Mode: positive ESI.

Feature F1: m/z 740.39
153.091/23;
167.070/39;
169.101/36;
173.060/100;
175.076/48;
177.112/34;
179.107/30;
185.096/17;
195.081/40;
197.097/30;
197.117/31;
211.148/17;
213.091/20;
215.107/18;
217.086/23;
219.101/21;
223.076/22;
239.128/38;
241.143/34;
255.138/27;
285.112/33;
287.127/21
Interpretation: By mass alone: 169.101 C13H13+. No confident formula. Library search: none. Elutes at 19.7 min.

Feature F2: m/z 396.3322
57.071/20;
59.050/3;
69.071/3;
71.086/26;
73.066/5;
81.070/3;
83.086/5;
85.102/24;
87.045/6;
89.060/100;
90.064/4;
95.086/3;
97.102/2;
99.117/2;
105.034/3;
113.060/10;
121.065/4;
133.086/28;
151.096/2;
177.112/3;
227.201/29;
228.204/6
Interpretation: By mass alone: 113.060 C6H9O2+, 89.060 C4H9O2+, 87.045 C4H7O2+, 85.102 C6H13+, 71.086 C5H11+, 57.071 C4H9+. No confident formula. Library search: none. Elutes at 19.6 min.

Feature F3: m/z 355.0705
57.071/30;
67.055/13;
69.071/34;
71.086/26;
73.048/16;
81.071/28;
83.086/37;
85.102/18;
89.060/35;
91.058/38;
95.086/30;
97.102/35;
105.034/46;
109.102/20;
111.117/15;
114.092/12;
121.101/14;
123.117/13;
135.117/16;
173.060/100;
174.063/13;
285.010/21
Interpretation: By mass alone: 135.117 C10H15+, 123.117 C9H15+, 121.101 C9H13+, 114.092 C6H12NO+, 111.117 C8H15+, 109.102 C8H13+, 97.102 C7H13+, 95.086 C7H11+, 89.060 C4H9O2+, 85.102 C6H13+, 83.086 C6H11+, 81.071 C6H9+, 71.086 C5H11+, 69.071 C5H9+, 67.055 C5H7+, 57.071 C4H9+. No confident formula. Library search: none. Elutes at 19.7 min.

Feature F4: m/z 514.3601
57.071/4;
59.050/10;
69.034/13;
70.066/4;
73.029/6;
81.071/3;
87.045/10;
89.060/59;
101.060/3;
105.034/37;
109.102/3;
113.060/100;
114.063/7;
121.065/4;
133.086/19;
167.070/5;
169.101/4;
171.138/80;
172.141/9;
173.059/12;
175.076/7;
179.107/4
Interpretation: By mass alone: 113.060 C6H9O2+, 89.060 C4H9O2+, 87.045 C4H7O2+, 73.029 C3H5O2+, 69.034 C4H5O+, 59.050 C3H7O+. No confident formula. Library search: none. Elutes at 19.7 min.

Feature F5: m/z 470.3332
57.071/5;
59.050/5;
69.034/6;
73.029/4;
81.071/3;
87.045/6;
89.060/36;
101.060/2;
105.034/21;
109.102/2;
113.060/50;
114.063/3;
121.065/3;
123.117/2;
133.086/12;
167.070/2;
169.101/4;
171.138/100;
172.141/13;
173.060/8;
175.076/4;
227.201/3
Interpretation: By mass alone: 113.060 C6H9O2+, 89.060 C4H9O2+, 87.045 C4H7O2+, 69.034 C4H5O+, 59.050 C3H7O+. No confident formula. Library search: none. Elutes at 19.6 min.

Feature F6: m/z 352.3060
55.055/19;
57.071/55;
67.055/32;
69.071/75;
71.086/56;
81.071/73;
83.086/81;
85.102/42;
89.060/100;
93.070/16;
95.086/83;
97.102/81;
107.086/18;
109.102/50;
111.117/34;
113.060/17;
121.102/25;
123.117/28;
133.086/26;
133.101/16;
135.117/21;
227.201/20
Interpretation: By mass alone: 135.117 C10H15+, 123.117 C9H15+, 121.102 C9H13+, 113.060 C6H9O2+, 111.117 C8H15+, 109.102 C8H13+, 107.086 C8H11+, 97.102 C7H13+, 95.086 C7H11+, 93.070 C7H9+, 89.060 C4H9O2+, 85.102 C6H13+, 83.086 C6H11+, 81.071 C6H9+, 71.086 C5H11+, 69.071 C5H9+, 67.055 C5H7+, 57.071 C4H9+, 55.055 C4H7+. No confident formula. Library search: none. Elutes at 19.6 min.

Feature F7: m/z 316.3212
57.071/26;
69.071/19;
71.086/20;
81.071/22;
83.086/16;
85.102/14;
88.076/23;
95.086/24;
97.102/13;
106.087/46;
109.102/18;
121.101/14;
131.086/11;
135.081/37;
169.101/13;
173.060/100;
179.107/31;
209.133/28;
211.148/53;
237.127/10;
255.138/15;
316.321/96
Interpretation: By mass alone: 109.102 C8H13+, 106.087 C4H12NO2+, 97.102 C7H13+, 95.086 C7H11+, 88.076 C4H10NO+, 85.102 C6H13+, 83.086 C6H11+, 81.071 C6H9+, 71.086 C5H11+, 69.071 C5H9+, 57.071 C4H9+. No confident formula. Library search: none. Elutes at 19.6 min.

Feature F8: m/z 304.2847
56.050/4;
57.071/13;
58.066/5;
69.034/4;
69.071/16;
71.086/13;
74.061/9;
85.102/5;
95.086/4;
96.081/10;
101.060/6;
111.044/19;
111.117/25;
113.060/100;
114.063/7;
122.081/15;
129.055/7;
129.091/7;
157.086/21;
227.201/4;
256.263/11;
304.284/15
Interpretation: By mass alone: 122.081 C4H12NO3+, 101.060 C5H9O2+, 96.081 C6H10N+, 85.102 C6H13+, 74.061 C3H8NO+, 71.086 C5H11+, 69.071 C5H9+, 57.071 C4H9+. No confident formula. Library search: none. Elutes at 19.6 min.

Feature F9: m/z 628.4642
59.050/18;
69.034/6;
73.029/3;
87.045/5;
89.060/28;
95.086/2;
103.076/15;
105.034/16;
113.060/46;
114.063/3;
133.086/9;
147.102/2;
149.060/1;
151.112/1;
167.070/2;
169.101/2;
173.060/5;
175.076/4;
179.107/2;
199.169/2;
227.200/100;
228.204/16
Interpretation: By mass alone: 113.060 C6H9O2+, 103.076 C5H11O2+, 89.060 C4H9O2+, 69.034 C4H5O+, 59.050 C3H7O+. No confident formula. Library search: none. Elutes at 19.6 min.

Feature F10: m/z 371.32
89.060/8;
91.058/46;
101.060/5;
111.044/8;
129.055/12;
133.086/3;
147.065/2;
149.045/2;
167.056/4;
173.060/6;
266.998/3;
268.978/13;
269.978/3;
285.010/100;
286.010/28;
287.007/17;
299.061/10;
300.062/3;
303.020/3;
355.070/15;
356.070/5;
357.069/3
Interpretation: Reads as siloxane background ion. Confidence 0.95. Elutes at 19.7 min.

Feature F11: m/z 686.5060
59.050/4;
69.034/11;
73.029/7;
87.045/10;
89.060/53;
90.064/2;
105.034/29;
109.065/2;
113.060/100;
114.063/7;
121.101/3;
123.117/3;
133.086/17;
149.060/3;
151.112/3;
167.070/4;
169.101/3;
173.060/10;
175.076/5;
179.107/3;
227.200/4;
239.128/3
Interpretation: By mass alone: 113.060 C6H9O2+, 89.060 C4H9O2+, 87.045 C4H7O2+, 73.029 C3H5O2+, 69.034 C4H5O+. No confident formula. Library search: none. Elutes at 19.6 min.

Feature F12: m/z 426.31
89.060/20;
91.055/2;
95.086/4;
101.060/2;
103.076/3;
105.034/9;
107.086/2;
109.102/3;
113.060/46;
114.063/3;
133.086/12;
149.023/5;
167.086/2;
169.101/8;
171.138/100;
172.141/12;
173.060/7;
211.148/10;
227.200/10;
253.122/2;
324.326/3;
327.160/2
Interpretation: By mass alone: 169.101 C13H13+, 113.060 C6H9O2+, 89.060 C4H9O2+. No confident formula. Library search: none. Elutes at 19.7 min.

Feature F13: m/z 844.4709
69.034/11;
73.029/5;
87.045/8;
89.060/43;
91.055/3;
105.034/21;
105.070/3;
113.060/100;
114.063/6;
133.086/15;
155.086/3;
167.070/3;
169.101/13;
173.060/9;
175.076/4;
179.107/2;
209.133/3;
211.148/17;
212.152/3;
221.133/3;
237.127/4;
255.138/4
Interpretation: By mass alone: 169.101 C13H13+, 113.060 C6H9O2+, 89.060 C4H9O2+, 87.045 C4H7O2+, 73.029 C3H5O2+, 69.034 C4H5O+. No confident formula. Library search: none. Elutes at 19.6 min.

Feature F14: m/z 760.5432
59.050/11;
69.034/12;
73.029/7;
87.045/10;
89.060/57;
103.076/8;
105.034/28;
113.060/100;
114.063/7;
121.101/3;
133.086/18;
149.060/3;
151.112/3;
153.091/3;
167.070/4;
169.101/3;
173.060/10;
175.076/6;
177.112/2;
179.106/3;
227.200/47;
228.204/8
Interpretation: By mass alone: 113.060 C6H9O2+, 103.076 C5H11O2+, 89.060 C4H9O2+, 87.045 C4H7O2+, 73.029 C3H5O2+, 69.034 C4H5O+, 59.050 C3H7O+. No confident formula. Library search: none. Elutes at 19.6 min.

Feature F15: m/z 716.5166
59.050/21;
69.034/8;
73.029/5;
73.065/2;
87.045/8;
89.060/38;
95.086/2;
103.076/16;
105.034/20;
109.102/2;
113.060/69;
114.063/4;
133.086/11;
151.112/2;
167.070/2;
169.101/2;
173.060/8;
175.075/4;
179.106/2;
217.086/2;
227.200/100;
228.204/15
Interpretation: By mass alone: 113.060 C6H9O2+, 103.076 C5H11O2+, 89.060 C4H9O2+, 87.045 C4H7O2+, 69.034 C4H5O+, 59.050 C3H7O+. No confident formula. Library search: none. Elutes at 19.6 min.

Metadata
Organism: Theonella swinhoei
MS platform: Q Exactive
Study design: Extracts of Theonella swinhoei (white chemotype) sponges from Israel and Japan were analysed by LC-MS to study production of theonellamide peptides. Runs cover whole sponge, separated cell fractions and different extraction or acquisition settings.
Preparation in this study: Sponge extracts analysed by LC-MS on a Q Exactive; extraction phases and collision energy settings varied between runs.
Title: Theonella swinhoei (white chemotype)
Repository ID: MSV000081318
